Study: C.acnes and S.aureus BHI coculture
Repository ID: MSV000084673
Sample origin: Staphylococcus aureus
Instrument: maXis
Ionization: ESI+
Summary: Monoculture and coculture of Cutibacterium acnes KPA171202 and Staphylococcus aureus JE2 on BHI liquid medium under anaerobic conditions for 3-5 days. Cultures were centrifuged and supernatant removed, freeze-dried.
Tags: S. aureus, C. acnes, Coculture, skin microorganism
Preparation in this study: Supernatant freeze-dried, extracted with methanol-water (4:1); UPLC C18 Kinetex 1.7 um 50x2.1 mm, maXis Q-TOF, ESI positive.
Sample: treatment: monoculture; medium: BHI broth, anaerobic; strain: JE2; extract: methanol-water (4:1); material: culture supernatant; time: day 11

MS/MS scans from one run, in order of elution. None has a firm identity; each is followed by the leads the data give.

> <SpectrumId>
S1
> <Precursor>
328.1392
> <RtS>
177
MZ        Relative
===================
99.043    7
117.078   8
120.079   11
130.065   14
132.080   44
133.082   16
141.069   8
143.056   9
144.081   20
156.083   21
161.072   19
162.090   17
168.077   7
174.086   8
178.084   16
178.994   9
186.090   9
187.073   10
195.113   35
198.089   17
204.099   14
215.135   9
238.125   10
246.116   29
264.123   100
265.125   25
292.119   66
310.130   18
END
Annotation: Likely formula C15H21NO7 ([M+H]+, ion C15H22NO7+).

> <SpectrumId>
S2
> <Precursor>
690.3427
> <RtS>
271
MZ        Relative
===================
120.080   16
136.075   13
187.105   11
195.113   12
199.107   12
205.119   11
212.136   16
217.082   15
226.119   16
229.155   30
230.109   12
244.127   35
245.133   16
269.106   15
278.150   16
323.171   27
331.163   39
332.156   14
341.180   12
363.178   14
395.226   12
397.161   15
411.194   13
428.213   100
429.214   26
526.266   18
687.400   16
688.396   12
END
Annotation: Likely formula C30H49N7O10 ([M+Na]+, ion C30H49N7NaO10+). Another ion of the same compound would help confirm this. (p = 0.75).
Peak formulas, by exact mass: 120.080 = C8H10N+; 136.075 = C8H10NO+; 187.105 = C6H16N2NaO3+; 199.107 = C9H15N2O3+; 212.136 = C8H19N3NaO2+; 226.119 = C13H17NNaO+; 229.155 = C14H22NaO+; 269.106 = C19H13N2+; 278.150 = C17H21NNaO+; 397.161 = C21H26NaO6+

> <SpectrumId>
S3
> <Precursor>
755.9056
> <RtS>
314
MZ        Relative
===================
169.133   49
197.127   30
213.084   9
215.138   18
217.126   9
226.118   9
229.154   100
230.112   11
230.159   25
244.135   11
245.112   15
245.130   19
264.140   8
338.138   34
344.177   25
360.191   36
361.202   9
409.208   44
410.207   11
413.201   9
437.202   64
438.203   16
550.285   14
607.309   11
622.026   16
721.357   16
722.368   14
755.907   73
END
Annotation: Low-mass fragments fit 169.133 C9H17N2O+.

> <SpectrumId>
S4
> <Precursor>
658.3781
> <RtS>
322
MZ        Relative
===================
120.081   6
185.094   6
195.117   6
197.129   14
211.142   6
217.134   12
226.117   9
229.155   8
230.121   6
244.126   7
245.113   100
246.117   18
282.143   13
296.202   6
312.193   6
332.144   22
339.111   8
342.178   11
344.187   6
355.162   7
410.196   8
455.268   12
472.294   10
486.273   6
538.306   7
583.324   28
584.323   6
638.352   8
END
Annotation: Low-mass fragments fit 120.081 C8H10N+.

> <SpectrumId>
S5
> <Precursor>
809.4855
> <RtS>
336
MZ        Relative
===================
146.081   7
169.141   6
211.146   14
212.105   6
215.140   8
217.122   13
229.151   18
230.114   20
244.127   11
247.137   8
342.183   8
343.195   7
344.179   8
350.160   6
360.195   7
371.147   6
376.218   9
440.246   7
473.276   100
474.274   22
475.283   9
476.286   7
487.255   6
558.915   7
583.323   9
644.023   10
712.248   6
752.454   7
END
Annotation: Low-mass fragments fit 146.081 C6H12NO3+.
